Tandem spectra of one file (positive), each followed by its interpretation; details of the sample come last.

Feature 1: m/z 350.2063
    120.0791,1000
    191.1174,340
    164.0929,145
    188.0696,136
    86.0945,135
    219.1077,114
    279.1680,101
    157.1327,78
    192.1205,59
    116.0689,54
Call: Ion formula C18H28N3O4+; adduct and structure open. tR 2.6 min.

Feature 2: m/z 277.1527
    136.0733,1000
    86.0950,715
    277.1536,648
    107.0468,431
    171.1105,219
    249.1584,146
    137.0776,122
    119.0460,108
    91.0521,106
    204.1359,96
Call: Ion formula C15H21N2O3+; adduct and structure open. A better scan would help confirm this. Much of the strong signal is not assigned to this ion. tR 2.4 min.

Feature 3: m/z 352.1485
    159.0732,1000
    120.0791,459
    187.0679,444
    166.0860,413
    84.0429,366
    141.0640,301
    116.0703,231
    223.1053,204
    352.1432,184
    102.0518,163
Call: Tentative composition C16H22N3O6+. tR 1.2 min.

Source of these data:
Source given for the study: Homo sapiens
Acquired on: maXis
Material: culture supernatant
Setting: anaerobic
Method: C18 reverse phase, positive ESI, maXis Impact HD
Strain: Bacteroides sp. 2 1 22
Medium: brain heart infusion broth
Extract: SPE, 100% methanol elution
Dataset: HMP cultures full set
